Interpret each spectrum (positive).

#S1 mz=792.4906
67.0550=31% [C5H7+] 69.0706=42% [C5H9+] 79.0548=27% [C6H7+] 81.0341=16% [C5H5O+] 81.0705=49% [C6H9+] 91.0547=17% [C7H7+] 93.0704=40% [C7H9+] 95.0860=50% [C7H11+] 97.0653=21% [C6H9O+] 105.0704=19% [C8H9+] 107.0859=37% [C8H11+] 109.1015=29% [C8H13+] 117.0702=21% [C9H9+] 119.0859=31% [C9H11+] 121.1015=42% [C9H13+] 131.0857=23% [C10H11+] 133.1013=31% [C10H13+] 135.0806=43% [C9H11O+] 135.1170=20% [C10H15+] 145.1013=26% [C11H13+] 147.1171=25% [C11H15+] 149.0963=22% [C10H13O+] 149.1326=18% [C11H17+] 159.1169=25% [C12H15+] 171.1166=17% [C13H15+] 261.2215=19% [C18H29O+] 335.2584=100% [C21H35O3+] 515.3375=42% [C31H47O6+]
Interpretation: Tentative composition C43H70NO12+. Estimated probability 0.65. Observed at 7.9 min.

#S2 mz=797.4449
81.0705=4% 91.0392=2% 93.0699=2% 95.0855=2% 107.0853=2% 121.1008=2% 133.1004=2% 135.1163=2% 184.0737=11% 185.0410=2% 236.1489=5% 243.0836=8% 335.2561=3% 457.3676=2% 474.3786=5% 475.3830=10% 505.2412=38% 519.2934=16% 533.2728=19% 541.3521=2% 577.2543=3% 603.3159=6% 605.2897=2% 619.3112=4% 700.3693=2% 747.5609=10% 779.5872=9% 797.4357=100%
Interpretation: Fragments with one fitting formula: 121.1008 C9H13+, 107.0853 C8H11+, 95.0855 C7H11+, 93.0699 C7H9+, 91.0392 C3H7O3+, 81.0705 C6H9+. Formula: undetermined. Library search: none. Observed at 7.9 min.

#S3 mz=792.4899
67.0550=60% [C5H7+] 69.0706=81% [C5H9+] 79.0548=45% [C6H7+] 81.0705=92% [C6H9+] 83.0497=33% [C5H7O+] 91.0546=41% [C7H7+] 93.0703=65% [C7H9+] 95.0860=100% [C7H11+] 97.0652=42% [C6H9O+] 105.0701=35% [C8H9+] 107.0858=75% [C8H11+] 109.1015=46% [C8H13+] 117.0701=36% [C9H9+] 119.0857=60% [C9H11+] 121.1014=69% [C9H13+] 123.0805=35% [C8H11O+] 131.0858=46% [C10H11+] 133.1012=63% [C10H13+] 135.0806=67% [C9H11O+] 135.1170=34% [C10H15+] 145.1013=48% [C11H13+] 147.1171=39% [C11H15+] 149.0963=44% [C10H13O+] 149.1327=35% [C11H17+] 157.1016=32% [C12H13+] 159.1171=46% [C12H15+] 335.2581=90% [C21H35O3+] 515.3372=89% [C31H47O6+]
Interpretation: Tentative composition C43H70NO12+. Estimated probability 0.65. Observed at 7.9 min.

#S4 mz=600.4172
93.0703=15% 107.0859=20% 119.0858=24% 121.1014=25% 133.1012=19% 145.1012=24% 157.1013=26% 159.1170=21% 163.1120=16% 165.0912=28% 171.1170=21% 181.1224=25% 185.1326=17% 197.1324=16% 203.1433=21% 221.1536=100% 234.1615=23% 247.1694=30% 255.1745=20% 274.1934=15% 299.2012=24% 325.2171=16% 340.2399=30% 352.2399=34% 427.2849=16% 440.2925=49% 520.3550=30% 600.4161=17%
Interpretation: Fragments with one fitting formula: 171.1170 C13H15+, 163.1120 C11H15O+, 159.1170 C12H15+, 157.1013 C12H13+, 145.1012 C11H13+, 133.1012 C10H13+, 121.1014 C9H13+, 119.0858 C9H11+, 107.0859 C8H11+, 93.0703 C7H9+. Tentative formulas, best first: C36H59NO4P+, score 0.24. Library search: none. Observed at 7.9 min.

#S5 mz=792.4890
67.0550=29% [C5H7+] 69.0706=35% [C5H9+] 79.0549=24% [C6H7+] 81.0705=51% [C6H9+] 93.0704=40% [C7H9+] 95.0860=48% [C7H11+] 97.0653=16% [C6H9O+] 105.0703=19% [C8H9+] 107.0859=39% [C8H11+] 109.1016=27% [C8H13+] 117.0702=18% [C9H9+] 119.0860=23% [C9H11+] 121.1014=36% [C9H13+] 131.0857=22% [C10H11+] 133.1014=27% [C10H13+] 135.0806=48% [C9H11O+] 135.1169=21% [C10H15+] 145.1013=24% [C11H13+] 147.1167=21% [C11H15+] 149.0962=18% [C10H13O+] 149.1329=17% [C11H17+] 159.1169=21% [C12H15+] 161.1326=17% [C12H17+] 173.1326=17% [C13H17+] 184.0734=16% [C9H12O4+•] 261.2213=21% [C18H29O+] 335.2583=100% [C21H35O3+] 515.3370=38% [C31H47O6+]
Interpretation: Tentative composition C43H70NO12+. Estimated probability 0.65. Observed at 7.9 min.

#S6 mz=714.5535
81.0705=3% 93.0704=2% 95.0860=3% 107.0859=3% 109.1014=2% 119.0858=2% 121.1014=4% 233.2265=5% [C17H29+] 245.2266=5% [C18H29+] 250.2530=8% [C17H32N+] 262.2530=100% [C18H32N+] 272.2585=6% [C16H34NO2+] 280.2637=9% [C18H34NO+] 504.4782=4% 516.4781=20% [C34H62NO2+] 518.4939=4% [C34H64NO2+] 534.4884=11% [C34H64NO3+] 573.4885=8% [C37H65O4+] 696.5418=2%
Interpretation: A weak lead: HexCer 34:2;O3, C40H75NO9, [M+H]+. Estimated probability 0.63. Observed at 7.8 min.

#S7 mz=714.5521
81.0705=2% 95.0860=2% 107.0859=2% 119.0856=2% 121.1015=3% 135.1171=2% 233.2265=4% [C17H29+] 245.2262=5% [C18H29+] 250.2530=8% [C17H32N+] 262.2530=100% [C18H32N+] 272.2586=5% [C16H34NO2+] 280.2635=9% [C18H34NO+] 504.4778=4% [C33H62NO2+] 516.4780=21% [C34H62NO2+] 518.4935=4% [C34H64NO2+] 534.4886=11% [C34H64NO3+] 573.4882=4% 696.5413=2%
Interpretation: A weak lead: HexCer 34:2;O3, C40H75NO9, [M+H]+. Estimated probability 0.63. Observed at 7.9 min.

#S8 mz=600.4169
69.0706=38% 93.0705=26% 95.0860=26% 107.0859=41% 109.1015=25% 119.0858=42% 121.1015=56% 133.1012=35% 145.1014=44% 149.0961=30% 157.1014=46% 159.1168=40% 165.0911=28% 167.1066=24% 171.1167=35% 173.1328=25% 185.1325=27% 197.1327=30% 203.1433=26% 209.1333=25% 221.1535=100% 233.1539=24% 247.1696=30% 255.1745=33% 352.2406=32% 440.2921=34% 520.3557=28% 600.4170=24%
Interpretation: Fragments with one fitting formula: 173.1328 C13H17+, 171.1167 C13H15+, 159.1168 C12H15+, 157.1014 C12H13+, 149.0961 C10H13O+, 145.1014 C11H13+, 133.1012 C10H13+, 121.1015 C9H13+, 119.0858 C9H11+, 109.1015 C8H13+, 107.0859 C8H11+, 95.0860 C7H11+, 93.0705 C7H9+, 69.0706 C5H9+. Tentative formulas, best first: C36H59NO4P+, score 0.15. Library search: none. Observed at 7.8 min.

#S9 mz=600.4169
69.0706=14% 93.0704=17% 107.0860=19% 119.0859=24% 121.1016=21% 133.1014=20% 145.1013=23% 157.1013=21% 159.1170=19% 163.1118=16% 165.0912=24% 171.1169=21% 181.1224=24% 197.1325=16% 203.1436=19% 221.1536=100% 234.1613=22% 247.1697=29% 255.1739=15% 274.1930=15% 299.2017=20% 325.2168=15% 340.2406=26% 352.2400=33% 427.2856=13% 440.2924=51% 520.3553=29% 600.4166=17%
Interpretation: Fragments with one fitting formula: 171.1169 C13H15+, 163.1118 C11H15O+, 159.1170 C12H15+, 157.1013 C12H13+, 145.1013 C11H13+, 133.1014 C10H13+, 121.1016 C9H13+, 119.0859 C9H11+, 107.0860 C8H11+, 93.0704 C7H9+, 69.0706 C5H9+. Tentative formulas, best first: C36H59NO4P+, score 0.15. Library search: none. Observed at 7.8 min.

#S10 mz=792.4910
67.0550=39% [C5H7+] 69.0707=44% [C5H9+] 79.0549=36% [C6H7+] 81.0705=64% [C6H9+] 83.0498=22% [C5H7O+] 83.0861=23% [C6H11+] 91.0547=25% [C7H7+] 93.0704=53% [C7H9+] 95.0860=57% [C7H11+] 97.0653=28% [C6H9O+] 105.0703=26% [C8H9+] 107.0860=45% [C8H11+] 109.1016=31% [C8H13+] 117.0700=24% [C9H9+] 119.0858=37% [C9H11+] 121.1014=54% [C9H13+] 131.0856=34% [C10H11+] 133.1013=44% [C10H13+] 135.0806=50% [C9H11O+] 135.1169=24% [C10H15+] 145.1013=28% [C11H13+] 147.1170=24% [C11H15+] 149.0961=30% [C10H13O+] 149.1326=25% [C11H17+] 159.1169=26% [C12H15+] 161.1325=23% [C12H17+] 335.2583=100% [C21H35O3+] 515.3375=63% [C31H47O6+]
Interpretation: Tentative composition C43H70NO12+. Estimated probability 0.65. Observed at 7.9 min.

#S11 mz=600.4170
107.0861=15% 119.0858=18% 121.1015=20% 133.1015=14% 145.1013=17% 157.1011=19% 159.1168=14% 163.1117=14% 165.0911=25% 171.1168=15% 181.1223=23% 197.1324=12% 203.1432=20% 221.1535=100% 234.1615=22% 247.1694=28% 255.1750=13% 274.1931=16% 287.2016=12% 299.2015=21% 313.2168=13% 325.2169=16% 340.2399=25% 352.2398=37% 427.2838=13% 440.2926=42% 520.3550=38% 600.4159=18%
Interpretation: Fragments with one fitting formula: 171.1168 C13H15+, 163.1117 C11H15O+, 159.1168 C12H15+, 157.1011 C12H13+, 145.1013 C11H13+, 133.1015 C10H13+, 121.1015 C9H13+, 119.0858 C9H11+, 107.0861 C8H11+. Tentative formulas, best first: C36H59NO4P+, score 0.20. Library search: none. Observed at 7.9 min.

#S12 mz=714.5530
81.0705=2% 95.0860=2% 107.0860=3% 119.0856=2% 121.1015=4% 133.1012=2% 135.1169=3% 233.2263=5% [C17H29+] 245.2265=4% [C18H29+] 250.2528=8% [C17H32N+] 262.2530=100% [C18H32N+] 272.2583=6% [C16H34NO2+] 280.2637=8% [C18H34NO+] 504.4774=4% [C33H62NO2+] 516.4779=21% [C34H62NO2+] 518.4933=5% [C34H64NO2+] 534.4882=11% [C34H64NO3+] 573.4885=5% [C37H65O4+] 696.5397=2%
Interpretation: A weak lead: HexCer 34:2;O3, C40H75NO9, [M+H]+. Estimated probability 0.63. Observed at 7.9 min.

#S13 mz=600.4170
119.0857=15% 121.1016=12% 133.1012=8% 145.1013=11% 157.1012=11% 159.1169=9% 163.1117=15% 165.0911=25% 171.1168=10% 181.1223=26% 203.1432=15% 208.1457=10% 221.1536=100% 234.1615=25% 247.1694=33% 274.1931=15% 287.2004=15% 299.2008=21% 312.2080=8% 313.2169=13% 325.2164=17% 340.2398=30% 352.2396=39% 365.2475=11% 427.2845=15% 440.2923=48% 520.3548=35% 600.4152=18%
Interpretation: Fragments with one fitting formula: 171.1168 C13H15+, 163.1117 C11H15O+, 159.1169 C12H15+, 157.1012 C12H13+, 145.1013 C11H13+, 133.1012 C10H13+, 121.1016 C9H13+, 119.0857 C9H11+. Tentative formulas, best first: C36H59NO4P+, score 0.20. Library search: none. Observed at 7.9 min.

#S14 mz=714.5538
81.0705=3% 95.0860=3% 107.0859=2% 119.0858=2% 121.1016=3% 233.2267=4% [C17H29+] 245.2264=4% [C18H29+] 250.2530=8% [C17H32N+] 262.2531=100% [C18H32N+] 272.2585=5% [C16H34NO2+] 280.2637=8% [C18H34NO+] 504.4778=4% [C33H62NO2+] 516.4781=19% [C34H62NO2+] 518.4933=4% 534.4885=11% [C34H64NO3+] 573.4874=7% [C37H65O4+] 696.5421=3%
Interpretation: A weak lead: HexCer 34:2;O3, C40H75NO9, [M+H]+. Estimated probability 0.63. Observed at 7.9 min.

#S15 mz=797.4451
67.0550=2% [C5H7+] 81.0705=3% [C6H9+] 91.0396=2% [C3H7O3+] 93.0705=2% [C7H9+] 95.0860=3% [C7H11+] 107.0859=2% [C8H11+] 109.1015=3% [C8H13+] 121.1011=2% [C9H13+] 184.0733=11% [C9H12O4+•] 185.0426=2% [C6H10NaO5+] 236.1496=6% 243.0840=10% [C9H16NaO6+] 315.1058=2% [C12H20NaO8+] 335.2589=3% [C21H35O3+] 457.3717=3% 474.3782=8% 475.3827=10% 505.2412=40% [C25H38NaO9+] 519.2920=18% [C27H44NaO8+] 533.2731=17% 541.3577=3% [C26H53O11+] 577.2599=4% 603.3136=8% [C31H48NaO10+] 605.2935=3% [C30H46NaO11+] 619.3120=5% 747.5579=12% 779.5831=10% 797.4332=100%
Interpretation: [M+Na]+ of C43H66O12; a weak lead is arabidopside A, CCC=CCC1C(=O)C=CC1CCCCCCCC(=O)OCC(COC1OC(CO)C(O)C(O)C1O)OC(=O)CCCCCC1C=CC(=O)C1CC=CCC or something close to it. A better scan would help confirm this. Estimated probability 0.51. Observed at 7.9 min.
Structure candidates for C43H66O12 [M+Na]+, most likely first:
  arabidopside A, CCC=CCC1C(=O)C=CC1CCCCCCCC(=O)OCC(COC1OC(CO)C(O)C(O)C1O)OC(=O)CCCCCC1C=CC(=O)C1CC=CCC 0.28
  CCC=CCC1C(=O)C=CC1CCCCCCCC(=O)OC(COC(=O)CCCCCC1C=CC(=O)C1CC=CCC)COC1OC(CO)C(O)C(O)C1O (in silico) 0.03
  something else 0.69

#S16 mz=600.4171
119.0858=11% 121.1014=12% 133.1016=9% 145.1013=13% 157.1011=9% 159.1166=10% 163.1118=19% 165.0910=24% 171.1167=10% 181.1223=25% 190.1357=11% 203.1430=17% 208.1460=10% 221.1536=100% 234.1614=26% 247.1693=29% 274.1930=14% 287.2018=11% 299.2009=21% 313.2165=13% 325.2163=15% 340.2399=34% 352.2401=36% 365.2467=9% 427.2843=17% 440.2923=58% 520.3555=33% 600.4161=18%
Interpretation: Fragments with one fitting formula: 171.1167 C13H15+, 163.1118 C11H15O+, 159.1166 C12H15+, 157.1011 C12H13+, 145.1013 C11H13+, 133.1016 C10H13+, 121.1014 C9H13+, 119.0858 C9H11+. Tentative formulas, best first: C36H59NO4P+, score 0.22. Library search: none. Observed at 7.9 min.

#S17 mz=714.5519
81.0705=2% 95.0860=2% 107.0859=2% 119.0859=2% 121.1014=3% 135.1169=2% 233.2264=4% [C17H29+] 245.2264=4% [C18H29+] 250.2529=7% [C17H32N+] 262.2530=100% [C18H32N+] 272.2584=6% [C16H34NO2+] 280.2637=8% [C18H34NO+] 504.4783=4% [C33H62NO2+] 516.4778=21% [C34H62NO2+] 518.4932=5% [C34H64NO2+] 534.4882=12% [C34H64NO3+] 573.4879=3%
Interpretation: A weak lead: HexCer 34:2;O3, C40H75NO9, [M+H]+. Estimated probability 0.63. Observed at 7.9 min.

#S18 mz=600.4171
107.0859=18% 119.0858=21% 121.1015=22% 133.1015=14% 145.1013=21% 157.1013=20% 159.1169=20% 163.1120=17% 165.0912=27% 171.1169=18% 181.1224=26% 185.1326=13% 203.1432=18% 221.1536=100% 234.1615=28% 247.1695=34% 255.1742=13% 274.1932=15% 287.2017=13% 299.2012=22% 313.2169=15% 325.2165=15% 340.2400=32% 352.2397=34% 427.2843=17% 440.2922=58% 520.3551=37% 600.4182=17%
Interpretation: Fragments with one fitting formula: 171.1169 C13H15+, 163.1120 C11H15O+, 159.1169 C12H15+, 157.1013 C12H13+, 145.1013 C11H13+, 133.1015 C10H13+, 121.1015 C9H13+, 119.0858 C9H11+, 107.0859 C8H11+. Tentative formulas, best first: C36H59NO4P+, score 0.22. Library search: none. Observed at 7.9 min.

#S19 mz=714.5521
81.0705=2% 95.0861=2% 121.1014=3% 135.1169=2% 233.2267=4% [C17H29+] 245.2263=5% [C18H29+] 250.2530=8% [C17H32N+] 262.2530=100% [C18H32N+] 272.2586=6% [C16H34NO2+] 280.2635=9% [C18H34NO+] 504.4779=4% [C33H62NO2+] 516.4781=22% [C34H62NO2+] 518.4930=4% [C34H64NO2+] 534.4884=12% [C34H64NO3+] 573.4887=4% [C37H65O4+] 696.5406=3%
Interpretation: A weak lead: HexCer 34:2;O3, C40H75NO9, [M+H]+. Estimated probability 0.63. Observed at 7.9 min.

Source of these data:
Source given for the study: Viridiplantae
Mass spectrometer: Orbitrap Fusion
Setting: botanical garden, adult live plants
Data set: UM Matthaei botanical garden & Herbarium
Keywords: Plant peptides
Accession: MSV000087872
